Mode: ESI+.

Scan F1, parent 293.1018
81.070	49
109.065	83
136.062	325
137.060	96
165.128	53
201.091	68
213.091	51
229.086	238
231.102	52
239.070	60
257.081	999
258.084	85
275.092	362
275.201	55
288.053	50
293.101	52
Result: Fragments: 275.092 C15H15O5+, 257.081 C15H13O4+, 229.086 C14H13O3+. [M+H]+ of C15H16O6, probably Altenuene, COc1cc(O)c2c(c1)C1=CC(O)C(O)CC1(C)OC2=O. tR 1.3 min.
Ranked candidates for C15H16O6 [M+H]+: Altenuene, COc1cc(O)c2c(c1)C1=CC(O)C(O)CC1(C)OC2=O (0.89); none of these (0.11)

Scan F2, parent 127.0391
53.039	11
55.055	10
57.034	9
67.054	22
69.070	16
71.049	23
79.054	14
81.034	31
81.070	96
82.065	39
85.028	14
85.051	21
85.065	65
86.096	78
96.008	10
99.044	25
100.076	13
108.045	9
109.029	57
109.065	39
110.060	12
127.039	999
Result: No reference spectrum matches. No formula scored well. Neutral losses: H2O to 109.029, CO to 99.044, C2H2O to 85.028, CH2O2 to 81.034. Small ions: 109.029 C6H5O2+, 99.044 C5H7O2+, 85.028 C4H5O2+, 81.034 C5H5O+, 79.054 C6H7+, 71.049 C4H7O+, 67.054 C5H7+, 53.039 C4H5+. tR 1.1 min.

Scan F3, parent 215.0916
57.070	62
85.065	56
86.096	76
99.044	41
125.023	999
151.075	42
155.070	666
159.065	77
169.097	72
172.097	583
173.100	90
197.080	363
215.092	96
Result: C10H15O5+; most likely C10H14O5 as [M+H]+. No structure assigned. tR 1.4 min.

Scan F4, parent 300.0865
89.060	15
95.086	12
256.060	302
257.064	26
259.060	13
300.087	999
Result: Best ion formula, uncertain: C16H14NO5+. Another ion of the same compound would help confirm this. tR 1.3 min.

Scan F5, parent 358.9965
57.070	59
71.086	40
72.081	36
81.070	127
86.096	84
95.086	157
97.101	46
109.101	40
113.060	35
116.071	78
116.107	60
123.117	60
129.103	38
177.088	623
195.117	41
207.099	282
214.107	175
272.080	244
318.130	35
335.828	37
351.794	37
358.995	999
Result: Best ion formula, uncertain: C12H14Cl2KN2O4+. Another ion of the same compound would help confirm this. tR 1.1 min.

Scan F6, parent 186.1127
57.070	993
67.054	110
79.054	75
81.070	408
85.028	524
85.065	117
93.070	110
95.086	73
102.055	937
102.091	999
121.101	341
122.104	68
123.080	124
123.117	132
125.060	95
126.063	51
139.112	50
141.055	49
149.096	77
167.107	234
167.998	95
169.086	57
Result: C9H16NO3+; most likely C9H15NO3 as [M+H]+. No structure assigned. tR 1.4 min.
Ranked candidates for C9H15NO3 [M+H]+: CC(=O)CC(=O)NC(=O)CC(C)C (in silico) (0.07); 2-methyl-N-(3-oxobutanoyl)butanamide, CCC(C)C(=O)NC(=O)CC(C)=O (0.06); N-(3-oxobutanoyl)pentanamide, CCCCC(=O)NC(=O)CC(C)=O (0.04); none of these (0.83)

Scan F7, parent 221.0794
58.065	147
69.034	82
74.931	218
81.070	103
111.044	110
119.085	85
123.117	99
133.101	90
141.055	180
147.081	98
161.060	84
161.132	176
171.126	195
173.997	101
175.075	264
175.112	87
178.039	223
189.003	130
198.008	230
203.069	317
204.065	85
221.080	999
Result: Best ion formula, uncertain: C10H14NaO4+. Another ion of the same compound would help confirm this. tR 1.3 min.

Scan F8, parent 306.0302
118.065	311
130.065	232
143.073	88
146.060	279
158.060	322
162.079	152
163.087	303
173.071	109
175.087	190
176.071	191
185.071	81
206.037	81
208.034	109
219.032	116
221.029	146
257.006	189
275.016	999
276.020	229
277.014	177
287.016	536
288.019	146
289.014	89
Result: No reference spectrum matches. No formula scored well. tR 1.1 min.

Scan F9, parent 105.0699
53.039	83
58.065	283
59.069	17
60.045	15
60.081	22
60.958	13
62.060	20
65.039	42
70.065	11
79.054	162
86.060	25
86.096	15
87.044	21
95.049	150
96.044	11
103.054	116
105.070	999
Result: Fragments: 79.054 C6H7+, 65.039 C5H5+, 53.039 C4H5+. The ion is C8H9+. tR 1.2 min.

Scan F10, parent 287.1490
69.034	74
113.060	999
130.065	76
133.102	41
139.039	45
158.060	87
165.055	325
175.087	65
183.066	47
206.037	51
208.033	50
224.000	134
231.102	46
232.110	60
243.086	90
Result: [M+H]+ of C14H22O6; best candidate, uncertain: C=C(C)C(=O)OCCOCCOCCOC(=O)C(=C)C. tR 1.3 min.
Ranked candidates for C14H22O6 [M+H]+: C=C(C)C(=O)OCCOCCOCCOC(=O)C(=C)C (0.65); none of these (0.35)

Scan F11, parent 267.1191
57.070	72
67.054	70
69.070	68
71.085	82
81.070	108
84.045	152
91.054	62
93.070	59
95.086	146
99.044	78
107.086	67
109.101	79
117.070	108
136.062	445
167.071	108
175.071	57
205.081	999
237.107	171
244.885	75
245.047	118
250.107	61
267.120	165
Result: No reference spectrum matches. No formula scored well. Small ions: 136.062 C5H6N5+, 117.070 C9H9+, 109.101 C8H13+, 99.044 C5H7O2+, 95.086 C7H11+, 84.045 C4H6NO+, 81.070 C6H9+, 71.085 C5H11+. Possible markers: 136.062 (protonated adenine), 84.045 (glutamate or glutamine fragment). tR 1.4 min.

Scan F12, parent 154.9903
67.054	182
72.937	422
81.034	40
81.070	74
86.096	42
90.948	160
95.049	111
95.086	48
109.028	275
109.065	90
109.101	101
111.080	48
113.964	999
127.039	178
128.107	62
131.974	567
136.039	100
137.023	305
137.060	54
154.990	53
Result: Reads as iron adduct ion (FeC4H7N2O+). tR 1.3 min.

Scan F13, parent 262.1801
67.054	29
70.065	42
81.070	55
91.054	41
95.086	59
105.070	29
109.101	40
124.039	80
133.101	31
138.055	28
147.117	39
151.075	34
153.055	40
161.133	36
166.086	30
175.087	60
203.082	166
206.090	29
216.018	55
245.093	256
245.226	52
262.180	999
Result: Best ion formula, uncertain: C16H24NO2+. This scan alone may not settle the call. tR 1.1 min.

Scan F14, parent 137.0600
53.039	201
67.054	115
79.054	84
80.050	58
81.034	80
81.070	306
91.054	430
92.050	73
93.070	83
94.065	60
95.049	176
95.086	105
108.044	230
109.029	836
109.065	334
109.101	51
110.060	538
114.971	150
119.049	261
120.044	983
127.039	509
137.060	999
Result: The ion is C8H9O2+. tR 1.2 min.

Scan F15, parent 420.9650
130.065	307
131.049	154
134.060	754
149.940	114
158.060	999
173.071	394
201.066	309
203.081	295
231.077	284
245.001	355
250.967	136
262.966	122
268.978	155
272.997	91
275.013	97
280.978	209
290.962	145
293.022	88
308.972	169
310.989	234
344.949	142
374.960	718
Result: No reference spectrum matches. Ranked ion formulas (unconfirmed): C14H11Cl2N2O7S+ (97% of fragment height). Neutral losses: CH2O2 to 374.960. Small ions: 130.065 C9H8N+. Possible markers: 130.065 (indole methylene). tR 1.2 min.

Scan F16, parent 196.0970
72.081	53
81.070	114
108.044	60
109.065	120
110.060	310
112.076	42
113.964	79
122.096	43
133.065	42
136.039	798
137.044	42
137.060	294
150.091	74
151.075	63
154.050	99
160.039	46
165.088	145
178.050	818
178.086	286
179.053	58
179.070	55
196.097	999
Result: Main product ions: 178.086 C10H12NO2+, 137.060 C8H9O2+, 136.039 C7H6NO2+, 110.060 C6H8NO+, 109.065 C7H9O+, 81.070 C6H9+. The ion is C10H14NO3+. tR 1.3 min.

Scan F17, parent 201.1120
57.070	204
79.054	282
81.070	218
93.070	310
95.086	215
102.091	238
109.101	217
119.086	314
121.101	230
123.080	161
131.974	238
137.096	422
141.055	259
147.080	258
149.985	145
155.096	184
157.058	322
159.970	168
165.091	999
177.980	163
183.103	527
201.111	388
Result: C10H17O4+; most likely C10H16O4 as [M+H]+. No structure assigned. tR 1.3 min.

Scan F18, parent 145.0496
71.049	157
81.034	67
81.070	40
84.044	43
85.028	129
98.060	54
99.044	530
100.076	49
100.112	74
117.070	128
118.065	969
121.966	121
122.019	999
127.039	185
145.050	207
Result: The ion is C6H9O4+. Much of the strong signal is not assigned to this ion. tR 1.2 min.

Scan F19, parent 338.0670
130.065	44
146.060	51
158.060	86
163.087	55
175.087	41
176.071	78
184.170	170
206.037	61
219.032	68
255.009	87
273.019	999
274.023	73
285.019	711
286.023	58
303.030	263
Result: C12H18Cl2N3O4+; most likely C12H14Cl2N2O4 as [M+NH4]+. No structure assigned. tR 1.2 min.
Ranked candidates for C12H14Cl2N2O4 [M+NH4]+: NC(=O)c1ccc(C(O)C(CO)NC(=O)C(Cl)Cl)cc1 (0.18); O=CNc1ccc(C(O)C(CO)NC(=O)C(Cl)Cl)cc1 (in silico) (0.12); none of these (0.70)

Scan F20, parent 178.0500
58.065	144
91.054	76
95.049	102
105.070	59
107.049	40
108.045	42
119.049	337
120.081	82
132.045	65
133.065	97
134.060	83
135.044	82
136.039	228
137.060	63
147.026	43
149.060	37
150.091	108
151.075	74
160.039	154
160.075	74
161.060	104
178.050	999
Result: C9H8NO3+; most likely C9H7NO3 as [M+H]+. No structure assigned. tR 1.2 min.

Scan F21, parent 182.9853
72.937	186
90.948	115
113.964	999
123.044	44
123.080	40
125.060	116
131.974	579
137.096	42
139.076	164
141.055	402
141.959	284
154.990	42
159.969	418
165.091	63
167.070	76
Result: Likely inorganic or metal-containing ion. tR 1.3 min.

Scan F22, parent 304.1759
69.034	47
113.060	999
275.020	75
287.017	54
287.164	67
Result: Main product ions: 113.060 C6H9O2+, 69.034 C4H5O+. [M+NH4]+ of C14H22O6, probably C=C(C)C(=O)OCCOCCOCCOC(=O)C(=C)C. tR 1.4 min.
Ranked candidates for C14H22O6 [M+NH4]+: C=C(C)C(=O)OCCOCCOCCOC(=O)C(=C)C (0.71); none of these (0.29)

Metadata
Source: Alternaria
MS platform: Q Exactive
Study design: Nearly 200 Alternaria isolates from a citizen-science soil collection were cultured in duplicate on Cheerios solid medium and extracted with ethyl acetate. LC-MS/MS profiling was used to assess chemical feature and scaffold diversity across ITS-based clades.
Material: fungal culture extract
Extract: ethyl acetate
Method: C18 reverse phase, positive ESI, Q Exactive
Time: 3 weeks
Data set: Chemical and Genetic Fungal Diversity
Accession: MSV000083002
